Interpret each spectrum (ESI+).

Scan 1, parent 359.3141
'81.0704': 372 "C6H9+" | '83.0838': 105 "C6H11+" | '85.1033': 119 | '86.1021': 81 | '95.0831': 88 | '97.1014': 296 "C7H13+" | '98.8702': 93 | '109.1026': 145 | '113.1271': 81 | '127.1480': 67 "C9H19+" | '138.1352': 122 | '159.1148': 93 "C12H15+" | '159.1375': 86 "C9H19O2+" | '165.1619': 102 "C12H21+" | '209.0776': 79 | '249.2547': 69 "C18H33+" | '251.2597': 67 | '267.2657': 801 "C18H35O+ loss of C3H8O3" | '268.2691': 112 | '293.7991': 88 | '341.3044': 999 "C21H41O3+ loss of H2O" | '342.3032': 188
Result: Probably MG 18:0, C21H42O4, as [M+H]+. Confidence 0.74. Retention 334 s.

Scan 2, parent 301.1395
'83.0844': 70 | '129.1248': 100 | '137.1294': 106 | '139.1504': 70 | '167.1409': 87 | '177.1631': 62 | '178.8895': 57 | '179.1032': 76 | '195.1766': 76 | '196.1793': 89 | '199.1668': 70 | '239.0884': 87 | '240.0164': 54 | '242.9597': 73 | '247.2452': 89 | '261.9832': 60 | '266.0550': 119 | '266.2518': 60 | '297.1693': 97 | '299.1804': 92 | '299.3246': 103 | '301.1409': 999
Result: Tentative composition C16H22NaO4+. A better scan would help confirm this. Retention 282 s.

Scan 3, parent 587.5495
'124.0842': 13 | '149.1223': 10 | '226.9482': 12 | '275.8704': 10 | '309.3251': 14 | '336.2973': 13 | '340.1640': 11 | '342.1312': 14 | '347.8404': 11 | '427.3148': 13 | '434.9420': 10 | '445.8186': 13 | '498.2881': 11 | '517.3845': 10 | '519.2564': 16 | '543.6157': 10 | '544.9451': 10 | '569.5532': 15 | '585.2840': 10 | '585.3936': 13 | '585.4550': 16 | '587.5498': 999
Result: The ion is C36H72N2NaO2+. Another ion of the same compound would help confirm this. Retention 326 s.

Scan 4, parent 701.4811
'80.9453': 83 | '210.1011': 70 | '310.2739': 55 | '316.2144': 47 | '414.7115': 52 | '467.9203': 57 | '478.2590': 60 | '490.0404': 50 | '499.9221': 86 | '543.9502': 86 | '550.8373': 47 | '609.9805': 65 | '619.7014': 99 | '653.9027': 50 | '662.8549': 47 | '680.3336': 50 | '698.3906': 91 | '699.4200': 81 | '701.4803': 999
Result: Tentative composition C36H70NaO11+. A better scan would help confirm this. Retention 329 s.

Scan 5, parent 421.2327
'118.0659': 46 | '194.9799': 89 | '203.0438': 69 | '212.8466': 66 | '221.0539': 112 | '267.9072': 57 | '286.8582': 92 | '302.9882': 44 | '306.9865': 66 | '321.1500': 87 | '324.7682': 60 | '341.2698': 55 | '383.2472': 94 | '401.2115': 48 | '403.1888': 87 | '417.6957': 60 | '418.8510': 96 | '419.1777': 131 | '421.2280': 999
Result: The ion is C18H39NaO7P+. A better scan would help confirm this. Retention 277 s.

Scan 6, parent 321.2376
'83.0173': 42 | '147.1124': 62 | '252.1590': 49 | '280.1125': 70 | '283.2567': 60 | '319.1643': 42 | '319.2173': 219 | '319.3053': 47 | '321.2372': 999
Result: The ion is C18H34NaO3+. Another ion of the same compound would help confirm this. Retention 289 s.

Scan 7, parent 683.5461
'317.3698': 33 | '341.0732': 70 | '353.1982': 132 | '353.2676': 999 | '353.7198': 85 | '353.8324': 39 | '354.2623': 186 | '355.2840': 33 | '419.2564': 70 "C19H40NaO8+" | '431.9650': 56 | '463.1879': 70 | '516.1729': 52 | '517.4197': 83 | '554.0727': 46 | '569.4236': 62 | '625.2502': 85 | '645.5601': 35 | '677.3975': 66 | '681.3965': 37
Result: Tentative composition C38H76NaO8+. A better scan would help confirm this. Confidence 0.90. Retention 313 s.

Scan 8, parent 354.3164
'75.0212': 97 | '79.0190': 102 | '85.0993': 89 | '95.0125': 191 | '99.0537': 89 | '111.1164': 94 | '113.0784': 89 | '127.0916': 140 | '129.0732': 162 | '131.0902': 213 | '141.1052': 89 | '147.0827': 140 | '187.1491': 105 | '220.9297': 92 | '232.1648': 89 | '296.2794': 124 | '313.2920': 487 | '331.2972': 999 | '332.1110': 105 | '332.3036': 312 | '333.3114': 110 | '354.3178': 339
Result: By mass alone: 111.1164 C8H15+, 85.0993 C6H13+. No confident formula. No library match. Retention 304 s.

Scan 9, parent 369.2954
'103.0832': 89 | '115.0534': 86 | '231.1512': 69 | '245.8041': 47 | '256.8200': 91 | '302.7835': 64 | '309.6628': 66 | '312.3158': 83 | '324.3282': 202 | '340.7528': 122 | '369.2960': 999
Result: The ion is C20H42NaO4+. Another ion of the same compound would help confirm this. Retention 320 s.

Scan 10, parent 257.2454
'80.9475': 77 | '83.0861': 112 "C6H11+" | '84.0876': 58 | '85.1018': 73 "C6H13+" | '89.0594': 161 | '95.0745': 48 | '100.1208': 58 | '101.0943': 48 "C6H13O+" | '103.0736': 97 "C5H11O2+" | '116.9712': 46 | '117.0924': 46 | '119.0615': 42 | '131.1062': 52 "C7H15O2+" | '135.1144': 54 | '145.1200': 135 "C8H17O2+" | '153.1284': 49 | '160.1365': 43 | '163.1489': 89 | '188.0661': 51 | '198.2201': 59 | '225.1007': 45 | '257.2469': 999 "precursor"
Result: Tentative composition C16H33O2+. Confidence 0.86. Retention 326 s.
Chance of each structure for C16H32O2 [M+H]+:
- Methyl pentadecanoate, CCCCCCCCCCCCCCC(=O)OC, p=0.21
- Palmitic acid, CCCCCCCCCCCCCCCC(=O)O, p=0.04
- none of these, p=0.75

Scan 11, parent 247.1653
'124.0854': 999 "C6H10N3+" | '126.0898': 71 | '145.0703': 56 | '147.1736': 26 | '148.0861': 103 "C8H10N3+ loss of C4H9N3" | '170.0132': 77 | '206.1425': 103 | '209.2303': 56 | '212.1384': 49 | '221.1451': 125
Result: Tentative composition C12H19N6+. A better scan would help confirm this. Confidence 0.90. Retention 337 s.

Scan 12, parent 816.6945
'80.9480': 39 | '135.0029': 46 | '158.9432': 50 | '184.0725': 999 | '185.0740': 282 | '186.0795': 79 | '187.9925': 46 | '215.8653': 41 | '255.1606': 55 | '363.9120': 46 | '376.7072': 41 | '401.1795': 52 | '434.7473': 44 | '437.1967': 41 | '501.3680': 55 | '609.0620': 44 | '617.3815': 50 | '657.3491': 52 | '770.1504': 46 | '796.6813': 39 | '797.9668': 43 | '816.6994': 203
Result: A weak lead: SM 42:1;O2, C47H95N2O6P, [M+H]+. What was isolated is the M+1 isotope of that ion. Confidence 0.55. Retention 324 s.

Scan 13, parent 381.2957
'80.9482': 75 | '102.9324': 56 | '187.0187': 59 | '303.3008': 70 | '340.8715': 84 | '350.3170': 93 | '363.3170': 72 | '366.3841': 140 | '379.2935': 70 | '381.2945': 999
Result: The ion is C21H42NaO4+. Another ion of the same compound would help confirm this. Retention 336 s.

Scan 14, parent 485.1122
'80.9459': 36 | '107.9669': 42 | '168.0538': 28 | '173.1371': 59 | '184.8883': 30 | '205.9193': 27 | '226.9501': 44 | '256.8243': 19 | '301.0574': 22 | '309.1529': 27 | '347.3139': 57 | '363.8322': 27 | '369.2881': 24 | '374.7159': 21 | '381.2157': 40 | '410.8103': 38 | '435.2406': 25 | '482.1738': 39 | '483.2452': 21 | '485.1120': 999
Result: The ion is C23H21F3N2NaO3S+. Another ion of the same compound would help confirm this. Retention 306 s.

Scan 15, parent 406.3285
'80.9468': 48 | '142.0899': 41 | '184.0563': 64 | '184.8846': 82 | '189.9652': 41 | '264.2578': 82 | '282.0867': 46 | '282.1195': 36 | '303.8579': 48 | '311.1102': 118 | '335.1552': 43 | '360.3214': 580 "C24H42NO+ loss of CH2O2" | '361.3221': 68 | '366.4080': 59 | '406.3318': 999 "precursor"
Result: Tentative composition C25H44NO3+. A better scan would help confirm this. Confidence 0.75. Retention 330 s.
Chance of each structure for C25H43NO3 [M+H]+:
- 2-(hexadecylamino)-3-(4-hydroxyphenyl)propanoic acid, CCCCCCCCCCCCCCCCNC(Cc1ccc(O)cc1)C(=O)O, p=0.08
- 2-(1-methyl-4-octadecanoylpyrrol-2-yl)acetic acid, CCCCCCCCCCCCCCCCCC(=O)c1cc(CC(=O)O)n(C)c1, p=0.04
- none of these, p=0.88

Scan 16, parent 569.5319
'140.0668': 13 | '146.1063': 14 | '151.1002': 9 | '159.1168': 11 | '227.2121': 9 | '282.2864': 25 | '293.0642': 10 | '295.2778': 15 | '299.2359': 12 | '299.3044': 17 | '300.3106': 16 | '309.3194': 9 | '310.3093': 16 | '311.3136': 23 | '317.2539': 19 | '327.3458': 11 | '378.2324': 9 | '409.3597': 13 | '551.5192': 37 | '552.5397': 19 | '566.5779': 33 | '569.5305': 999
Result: Mass differences fit H2O to 551.5192. By mass alone: 159.1168 C12H15+. No confident formula. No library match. Retention 326 s.

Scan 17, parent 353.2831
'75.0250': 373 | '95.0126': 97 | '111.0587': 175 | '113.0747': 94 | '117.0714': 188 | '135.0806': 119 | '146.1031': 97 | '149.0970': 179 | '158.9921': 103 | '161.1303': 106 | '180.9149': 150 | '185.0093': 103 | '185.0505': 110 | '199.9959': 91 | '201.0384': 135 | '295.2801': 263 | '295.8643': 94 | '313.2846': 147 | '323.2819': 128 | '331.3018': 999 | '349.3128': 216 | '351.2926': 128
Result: By mass alone: 95.0126 C5H3O2+. No confident formula. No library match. Retention 328 s.

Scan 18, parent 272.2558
'86.0598': 66 "C4H8NO+" | '144.9723': 52 | '176.9617': 58 | '192.9368': 48 | '254.2459': 999 "C16H32NO+ loss of H2O" | '254.7509': 88 | '255.2517': 183 | '256.2525': 64 | '272.2554': 843 "precursor"
Result: The ion is C16H34NO2+. A better scan would help confirm this. Confidence 0.96. Retention 226 s.

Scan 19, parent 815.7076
'136.0454': 51 | '184.0711': 999 "C5H15NO4P+" | '185.0757': 250 | '186.0773': 105 | '268.8764': 57 | '275.0293': 38 | '318.7674': 46 | '386.6946': 54 | '414.7297': 46 | '531.3705': 40 | '572.9965': 38 | '573.9484': 48 | '600.8853': 64 | '601.0779': 37 | '636.0438': 52 | '636.1824': 46 | '670.5986': 40 | '673.4626': 46 | '690.0356': 38 | '699.5323': 46 | '730.0125': 60 | '815.7064': 124
Result: Probably SM 42:1;O2, C47H95N2O6P, as [M+H]+. A better scan would help confirm this. Confidence 0.84. Retention 323 s.

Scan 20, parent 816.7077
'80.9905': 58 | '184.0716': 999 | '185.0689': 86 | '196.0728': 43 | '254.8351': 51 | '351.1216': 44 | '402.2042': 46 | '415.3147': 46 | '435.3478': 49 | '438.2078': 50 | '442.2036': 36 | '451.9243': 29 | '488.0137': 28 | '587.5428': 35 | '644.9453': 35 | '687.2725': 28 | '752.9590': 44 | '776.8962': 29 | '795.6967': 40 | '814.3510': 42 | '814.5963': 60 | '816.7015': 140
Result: A weak lead: SM 42:1;O2, C47H95N2O6P, [M+H]+. What was isolated is the M+1 isotope of that ion. Confidence 0.52. Retention 326 s.

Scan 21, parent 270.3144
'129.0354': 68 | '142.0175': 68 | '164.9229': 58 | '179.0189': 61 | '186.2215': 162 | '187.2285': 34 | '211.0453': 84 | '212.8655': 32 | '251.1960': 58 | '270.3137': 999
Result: Tentative composition C18H40N+. Retention 247 s.

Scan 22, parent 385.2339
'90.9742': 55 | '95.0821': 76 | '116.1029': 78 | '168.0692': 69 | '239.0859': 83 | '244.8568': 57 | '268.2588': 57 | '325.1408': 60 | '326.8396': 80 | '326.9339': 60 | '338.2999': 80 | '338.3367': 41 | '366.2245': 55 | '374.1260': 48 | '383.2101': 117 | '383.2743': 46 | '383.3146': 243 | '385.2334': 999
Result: The ion is C22H34NaO4+. Another ion of the same compound would help confirm this. Retention 336 s.

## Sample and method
Acquired on: maXis
Sample metadata: run type: blank
Data set: DrugMetabolism
Keywords: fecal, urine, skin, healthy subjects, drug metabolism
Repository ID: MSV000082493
